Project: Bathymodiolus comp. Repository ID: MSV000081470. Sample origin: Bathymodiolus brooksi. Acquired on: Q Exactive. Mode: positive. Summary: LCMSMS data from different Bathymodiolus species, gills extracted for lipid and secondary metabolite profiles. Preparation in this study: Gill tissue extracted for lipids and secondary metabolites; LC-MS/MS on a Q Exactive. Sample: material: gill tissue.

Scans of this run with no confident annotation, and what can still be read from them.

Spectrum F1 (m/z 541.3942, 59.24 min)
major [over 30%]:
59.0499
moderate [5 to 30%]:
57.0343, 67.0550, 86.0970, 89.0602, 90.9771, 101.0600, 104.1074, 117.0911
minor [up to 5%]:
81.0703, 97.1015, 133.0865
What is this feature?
[M+H]+ of C27H56O10, probably PPG (9), CC(O)COC(C)COC(C)COC(C)COC(C)COC(C)COC(C)COC(C)COC(C)CO.
Peak assignments: m/z 117.0911 C6H13O2+; m/z 101.0600 C5H9O2+; m/z 89.0602 C4H9O2+; m/z 67.0550 C5H7+; m/z 59.0499 C3H7O+; m/z 57.0343 C3H5O+
Structure candidates for C27H56O10 [M+H]+, most likely first: PPG (9), CC(O)COC(C)COC(C)COC(C)COC(C)COC(C)COC(C)COC(C)COC(C)CO (0.71); none of these (0.29)

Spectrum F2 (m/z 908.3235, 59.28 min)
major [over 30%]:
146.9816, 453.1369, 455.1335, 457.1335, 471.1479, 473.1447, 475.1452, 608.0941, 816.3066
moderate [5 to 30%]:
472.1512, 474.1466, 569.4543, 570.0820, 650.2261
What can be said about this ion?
Not annotated.

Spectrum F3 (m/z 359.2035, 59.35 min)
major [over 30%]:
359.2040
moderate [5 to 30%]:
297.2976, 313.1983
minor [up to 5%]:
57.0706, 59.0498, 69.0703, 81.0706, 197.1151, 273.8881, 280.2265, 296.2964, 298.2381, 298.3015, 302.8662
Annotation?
Neutral losses: CH2O2 to 313.1983. Small ions: 81.0706 C6H9+, 69.0703 C5H9+.

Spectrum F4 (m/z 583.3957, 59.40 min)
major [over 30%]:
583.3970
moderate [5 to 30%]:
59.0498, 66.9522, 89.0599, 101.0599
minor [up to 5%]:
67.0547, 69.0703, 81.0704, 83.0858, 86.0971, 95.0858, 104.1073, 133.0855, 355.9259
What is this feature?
Small ions: 104.1073 C5H14NO+, 101.0599 C5H9O2+, 95.0858 C7H11+, 89.0599 C4H9O2+, 86.0971 C5H12N+, 83.0858 C6H11+, 81.0704 C6H9+, 67.0547 C5H7+, 59.0498 C3H7O+.

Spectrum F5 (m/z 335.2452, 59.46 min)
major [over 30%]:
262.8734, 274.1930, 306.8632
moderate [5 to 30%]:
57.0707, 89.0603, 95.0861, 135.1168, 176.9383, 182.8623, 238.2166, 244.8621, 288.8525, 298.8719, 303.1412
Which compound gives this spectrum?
Small ions: 135.1168 C10H15+, 95.0861 C7H11+, 89.0603 C4H9O2+.

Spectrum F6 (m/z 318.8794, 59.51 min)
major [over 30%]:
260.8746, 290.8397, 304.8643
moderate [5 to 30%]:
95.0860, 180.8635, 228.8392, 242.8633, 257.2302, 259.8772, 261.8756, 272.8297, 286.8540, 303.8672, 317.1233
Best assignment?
Reads as inorganic or metal-containing ion.

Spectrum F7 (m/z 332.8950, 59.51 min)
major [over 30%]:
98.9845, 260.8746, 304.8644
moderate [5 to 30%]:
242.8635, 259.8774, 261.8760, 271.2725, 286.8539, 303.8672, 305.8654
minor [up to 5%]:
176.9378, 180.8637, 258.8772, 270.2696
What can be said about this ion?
Reads as inorganic or metal-containing ion.

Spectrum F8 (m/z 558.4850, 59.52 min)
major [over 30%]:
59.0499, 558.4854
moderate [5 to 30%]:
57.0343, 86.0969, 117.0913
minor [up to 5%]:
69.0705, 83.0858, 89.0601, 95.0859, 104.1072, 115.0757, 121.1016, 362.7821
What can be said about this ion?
Probably Cer 34:2;O2, C34H65NO3, as [M+Na]+. This ion alone may not settle the call.
Peak assignments: m/z 558.4854 C34H65NNaO3+ precursor; m/z 117.0913 C6H13O2+; m/z 115.0757 C6H11O2+; m/z 95.0859 C7H11+; m/z 86.0969 C5H12N+; m/z 59.0499 C3H7O+; m/z 57.0343 C3H5O+

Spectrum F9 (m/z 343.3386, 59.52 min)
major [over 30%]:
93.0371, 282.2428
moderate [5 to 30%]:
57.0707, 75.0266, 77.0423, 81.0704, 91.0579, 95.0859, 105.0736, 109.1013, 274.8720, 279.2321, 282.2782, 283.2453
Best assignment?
Small ions: 109.1013 C8H13+, 95.0859 C7H11+, 81.0704 C6H9+.

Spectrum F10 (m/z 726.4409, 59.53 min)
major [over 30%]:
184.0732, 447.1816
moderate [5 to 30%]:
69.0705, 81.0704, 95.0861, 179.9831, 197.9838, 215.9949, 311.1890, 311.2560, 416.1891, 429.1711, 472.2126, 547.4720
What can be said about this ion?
Small ions: 95.0861 C7H11+, 81.0704 C6H9+, 69.0705 C5H9+.

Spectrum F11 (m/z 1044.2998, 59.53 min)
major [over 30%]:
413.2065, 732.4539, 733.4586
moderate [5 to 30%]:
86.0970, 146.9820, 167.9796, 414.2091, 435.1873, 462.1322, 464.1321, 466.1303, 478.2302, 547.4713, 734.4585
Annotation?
Small ions: 86.0970 C5H12N+.

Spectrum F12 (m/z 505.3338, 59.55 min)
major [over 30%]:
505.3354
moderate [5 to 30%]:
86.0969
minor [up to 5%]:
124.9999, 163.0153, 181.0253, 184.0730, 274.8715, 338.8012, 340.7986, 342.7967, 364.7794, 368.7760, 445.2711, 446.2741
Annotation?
Small ions: 86.0969 C5H12N+.

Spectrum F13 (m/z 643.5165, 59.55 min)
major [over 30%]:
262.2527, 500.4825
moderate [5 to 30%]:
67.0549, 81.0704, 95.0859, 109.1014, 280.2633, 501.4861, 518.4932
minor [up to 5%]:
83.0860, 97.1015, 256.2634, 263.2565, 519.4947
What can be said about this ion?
[M+H]+ of C36H71N2O5P; a weak lead is CCCCCCCCCC=CCCC=CC(O)C(COP(=O)(O)CCN)NC(=O)CCCCCCCCCCCCCCC or something close to it. Class: Sphingolipids.
Peak assignments: m/z 518.4932 C34H64NO2+ (C2H8NO3P lost); m/z 500.4825 C34H62NO+ (C2H10NO4P lost); m/z 262.2527 C18H32N+; m/z 256.2634 C16H34NO+; m/z 109.1014 C8H13+; m/z 95.0859 C7H11+; m/z 83.0860 C6H11+; m/z 81.0704 C6H9+; m/z 67.0549 C5H7+
Structure candidates for C36H71N2O5P [M+H]+, most likely first: CCCCCCCCCC=CCCC=CC(O)C(COP(=O)(O)CCN)NC(=O)CCCCCCCCCCCCCCC (0.28); none of these (0.72)

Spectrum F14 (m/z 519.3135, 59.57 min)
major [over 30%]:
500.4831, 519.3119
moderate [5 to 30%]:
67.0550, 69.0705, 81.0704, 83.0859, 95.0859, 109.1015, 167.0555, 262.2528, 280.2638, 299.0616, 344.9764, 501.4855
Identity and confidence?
Reads as siloxane background ion. A better scan would help confirm this.

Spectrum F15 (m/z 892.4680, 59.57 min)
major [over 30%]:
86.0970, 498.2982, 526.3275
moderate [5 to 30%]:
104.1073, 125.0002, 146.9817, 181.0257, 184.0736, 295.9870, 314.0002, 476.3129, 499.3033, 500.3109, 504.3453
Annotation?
Small ions: 104.1073 C5H14NO+, 86.0970 C5H12N+.

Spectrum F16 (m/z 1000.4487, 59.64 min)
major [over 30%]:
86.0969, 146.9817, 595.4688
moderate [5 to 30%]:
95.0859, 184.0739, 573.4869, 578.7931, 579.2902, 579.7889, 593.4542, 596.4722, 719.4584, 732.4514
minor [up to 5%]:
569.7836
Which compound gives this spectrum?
Small ions: 95.0859 C7H11+, 86.0969 C5H12N+.

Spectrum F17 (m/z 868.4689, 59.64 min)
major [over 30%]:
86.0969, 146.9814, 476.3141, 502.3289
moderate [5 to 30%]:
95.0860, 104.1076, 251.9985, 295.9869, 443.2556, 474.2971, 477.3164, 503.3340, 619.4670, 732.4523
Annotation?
Small ions: 104.1076 C5H14NO+, 95.0860 C7H11+, 86.0969 C5H12N+.

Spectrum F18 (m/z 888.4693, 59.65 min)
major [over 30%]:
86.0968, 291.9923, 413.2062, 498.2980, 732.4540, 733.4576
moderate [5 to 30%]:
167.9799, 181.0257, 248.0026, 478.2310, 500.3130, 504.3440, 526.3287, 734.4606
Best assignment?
Small ions: 86.0968 C5H12N+.

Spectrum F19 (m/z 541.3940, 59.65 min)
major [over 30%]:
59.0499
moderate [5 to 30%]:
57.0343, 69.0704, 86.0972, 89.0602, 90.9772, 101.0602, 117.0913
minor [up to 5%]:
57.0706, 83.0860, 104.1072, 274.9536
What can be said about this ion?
[M+H]+ of C27H56O10, probably PPG (9), CC(O)COC(C)COC(C)COC(C)COC(C)COC(C)COC(C)COC(C)COC(C)CO. Class: Organooxygen compounds.
Peak assignments: m/z 117.0913 C6H13O2+; m/z 101.0602 C5H9O2+; m/z 89.0602 C4H9O2+; m/z 69.0704 C5H9+; m/z 59.0499 C3H7O+; m/z 57.0706 C4H9+; m/z 57.0343 C3H5O+
Structure candidates for C27H56O10 [M+H]+, most likely first: PPG (9), CC(O)COC(C)COC(C)COC(C)COC(C)COC(C)COC(C)COC(C)COC(C)CO (0.71); none of these (0.29)

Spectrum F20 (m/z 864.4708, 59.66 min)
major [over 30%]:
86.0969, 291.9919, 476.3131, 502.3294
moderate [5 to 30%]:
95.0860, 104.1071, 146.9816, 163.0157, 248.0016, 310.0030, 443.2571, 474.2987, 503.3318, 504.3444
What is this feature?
Small ions: 104.1071 C5H14NO+, 95.0860 C7H11+, 86.0969 C5H12N+.

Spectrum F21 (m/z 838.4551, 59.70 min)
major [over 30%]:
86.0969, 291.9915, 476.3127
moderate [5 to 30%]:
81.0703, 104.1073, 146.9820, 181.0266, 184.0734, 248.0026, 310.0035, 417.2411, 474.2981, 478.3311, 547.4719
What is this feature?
Small ions: 104.1073 C5H14NO+, 86.0969 C5H12N+, 81.0703 C6H9+.

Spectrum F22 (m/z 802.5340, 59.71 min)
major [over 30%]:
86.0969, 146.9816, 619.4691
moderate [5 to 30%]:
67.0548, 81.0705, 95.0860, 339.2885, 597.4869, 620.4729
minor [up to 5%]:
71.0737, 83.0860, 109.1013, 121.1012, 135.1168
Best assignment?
Best ion formula, uncertain: C44H78NNaO8P+.
Peak assignments: m/z 619.4691 C32H69NaO7P+ (C12H9NO lost); m/z 339.2885 C19H40NaO3+; m/z 146.9816 C2H5NaO4P+; m/z 121.1012 C9H13+; m/z 109.1013 C8H13+; m/z 95.0860 C7H11+; m/z 86.0969 C5H12N+; m/z 83.0860 C6H11+; m/z 81.0705 C6H9+; m/z 67.0548 C5H7+

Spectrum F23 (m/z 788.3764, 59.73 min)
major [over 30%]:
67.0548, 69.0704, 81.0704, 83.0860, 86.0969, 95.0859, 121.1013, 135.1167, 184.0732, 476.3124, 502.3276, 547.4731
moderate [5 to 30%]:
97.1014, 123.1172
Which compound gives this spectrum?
Small ions: 123.1172 C9H15+, 121.1013 C9H13+, 97.1014 C7H13+, 95.0859 C7H11+, 86.0969 C5H12N+, 83.0860 C6H11+, 81.0704 C6H9+, 69.0704 C5H9+, 67.0548 C5H7+.

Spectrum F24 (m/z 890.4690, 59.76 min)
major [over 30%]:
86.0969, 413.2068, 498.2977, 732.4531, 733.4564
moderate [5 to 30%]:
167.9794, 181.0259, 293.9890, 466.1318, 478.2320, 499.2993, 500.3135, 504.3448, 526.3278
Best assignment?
Small ions: 86.0969 C5H12N+.

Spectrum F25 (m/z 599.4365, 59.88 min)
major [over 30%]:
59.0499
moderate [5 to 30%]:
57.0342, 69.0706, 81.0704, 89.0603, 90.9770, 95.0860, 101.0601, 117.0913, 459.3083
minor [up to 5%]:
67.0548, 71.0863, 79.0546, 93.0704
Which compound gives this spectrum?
Likely PPG (10), CC(O)COC(C)COC(C)COC(C)COC(C)COC(C)COC(C)COC(C)COC(C)COC(C)CO or a close isomer (C30H62O11, [M+H]+). Class: Organooxygen compounds.
Peak assignments: m/z 117.0913 C6H13O2+; m/z 101.0601 C5H9O2+; m/z 95.0860 C7H11+; m/z 93.0704 C7H9+; m/z 89.0603 C4H9O2+; m/z 81.0704 C6H9+; m/z 79.0546 C6H7+; m/z 71.0863 C5H11+; m/z 69.0706 C5H9+; m/z 67.0548 C5H7+; m/z 59.0499 C3H7O+; m/z 57.0342 C3H5O+
Structure candidates for C30H62O11 [M+H]+, most likely first: PPG (10), CC(O)COC(C)COC(C)COC(C)COC(C)COC(C)COC(C)COC(C)COC(C)COC(C)CO (0.49); CC(O)COC(C)COC(C)COC(C)COC(C)COCC(C)OCC(C)OCC(C)OCC(C)OCC(C)O (0.11); none of these (0.40)

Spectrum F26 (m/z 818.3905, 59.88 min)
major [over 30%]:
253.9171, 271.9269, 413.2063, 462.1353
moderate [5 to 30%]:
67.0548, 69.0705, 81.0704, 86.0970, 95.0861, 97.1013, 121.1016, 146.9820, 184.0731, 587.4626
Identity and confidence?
Small ions: 121.1016 C9H13+, 97.1013 C7H13+, 95.0861 C7H11+, 86.0970 C5H12N+, 81.0704 C6H9+, 69.0705 C5H9+, 67.0548 C5H7+.

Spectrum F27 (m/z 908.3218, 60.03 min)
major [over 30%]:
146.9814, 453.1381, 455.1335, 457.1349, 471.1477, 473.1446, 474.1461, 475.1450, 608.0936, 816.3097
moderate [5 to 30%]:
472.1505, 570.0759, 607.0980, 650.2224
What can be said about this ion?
No annotation.

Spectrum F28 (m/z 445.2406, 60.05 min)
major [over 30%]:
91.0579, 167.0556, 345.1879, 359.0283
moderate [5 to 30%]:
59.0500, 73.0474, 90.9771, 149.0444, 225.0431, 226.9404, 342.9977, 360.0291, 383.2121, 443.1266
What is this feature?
No confident match or formula.

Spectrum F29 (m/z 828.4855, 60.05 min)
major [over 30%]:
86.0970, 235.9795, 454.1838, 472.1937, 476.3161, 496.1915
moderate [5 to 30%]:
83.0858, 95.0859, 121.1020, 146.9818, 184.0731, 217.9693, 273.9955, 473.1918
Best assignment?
Small ions: 121.1020 C9H13+, 95.0859 C7H11+, 86.0970 C5H12N+, 83.0858 C6H11+.
